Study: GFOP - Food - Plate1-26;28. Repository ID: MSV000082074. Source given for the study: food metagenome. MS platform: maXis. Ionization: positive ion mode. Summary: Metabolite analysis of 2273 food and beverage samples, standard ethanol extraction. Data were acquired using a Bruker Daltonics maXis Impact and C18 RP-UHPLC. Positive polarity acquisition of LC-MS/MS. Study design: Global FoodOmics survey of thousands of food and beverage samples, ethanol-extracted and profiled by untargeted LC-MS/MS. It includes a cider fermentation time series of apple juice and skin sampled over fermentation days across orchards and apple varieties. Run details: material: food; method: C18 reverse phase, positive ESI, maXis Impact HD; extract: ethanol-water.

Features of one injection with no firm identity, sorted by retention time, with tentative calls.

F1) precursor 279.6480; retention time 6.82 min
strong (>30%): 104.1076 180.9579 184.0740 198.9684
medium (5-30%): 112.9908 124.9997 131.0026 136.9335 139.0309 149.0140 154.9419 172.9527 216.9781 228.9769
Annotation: Unknown.

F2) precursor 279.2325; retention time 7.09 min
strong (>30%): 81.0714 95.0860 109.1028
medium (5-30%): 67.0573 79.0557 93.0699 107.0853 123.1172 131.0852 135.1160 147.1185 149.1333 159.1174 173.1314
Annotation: The ion is C18H31O2+. A better scan would help confirm this.

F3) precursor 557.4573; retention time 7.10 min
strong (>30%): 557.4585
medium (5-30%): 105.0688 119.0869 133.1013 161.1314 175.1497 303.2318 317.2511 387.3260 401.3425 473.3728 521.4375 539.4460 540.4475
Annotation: The ion is C36H61O4+.

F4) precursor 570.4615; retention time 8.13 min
strong (>30%): 89.0608 [C4H9O2+] 133.0873 [C6H13O3+] 177.1144 [C11H15NO+•] 371.2311
medium (5-30%): 134.0908
Annotation: Ion formula probably C29H64NO9+. A better scan would help confirm this. Confidence 0.78.

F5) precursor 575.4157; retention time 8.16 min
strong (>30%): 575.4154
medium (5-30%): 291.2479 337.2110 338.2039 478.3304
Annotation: Ion formula probably C29H60NaO9+. This ion alone may not settle the call.

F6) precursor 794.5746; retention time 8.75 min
strong (>30%): 184.0745 [C5H15NO4P+] 653.5576 654.5601 [C39H77NO4P+]
medium (5-30%): 133.1015 [C10H13+] 185.0777 192.0040 203.1795 [C15H23+] 310.3208 655.5622
Annotation: The ion is C45H81NO8P+. Likely class: Glycerophospholipids. Confidence 1.00.

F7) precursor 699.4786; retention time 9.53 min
strong (>30%): 339.2915 [C21H39O3+] 699.4799 [precursor]
medium (5-30%): 121.1038 184.0730 [C9H12O4+•] 340.2926 364.2645 561.5286
weak (<5%): 265.2506 [C16H34NaO+] 279.2706 [C19H35O+] 438.2971 562.5374 599.4872 603.5419 605.5540
Annotation: Ion formula probably C40H68NaO8+. A better scan would help confirm this. Confidence 0.74.

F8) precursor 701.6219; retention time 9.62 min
strong (>30%): 339.2924 384.3269 [C26H42NO+]
medium (5-30%): 184.0747 [C9H12O4+•] 279.2681 [C19H35O+] 340.2940 364.2629 [C25H34NO+] 385.3321 401.3576 561.5277 [C37H69O3+] 665.6052 698.4741 698.9656 699.4772 699.9846
Annotation: Likely formula C44H80N2O4 ([M+H]+, ion C44H81N2O4+). A better scan would help confirm this. Confidence 0.72.
Candidates for C44H80N2O4 [M+H]+, with the chance of each: CCCCCCC(O)CCCCCCCCCCC(=O)NCc1cccc(CNC(=O)CCCCCCCCCCC(O)CCCCCC)c1, p=10%; CCCCCCC(O)CCCCCCCCCCC(=O)NCc1ccc(CNC(=O)CCCCCCCCCCC(O)CCCCCC)cc1, p=5%; other, p=85%
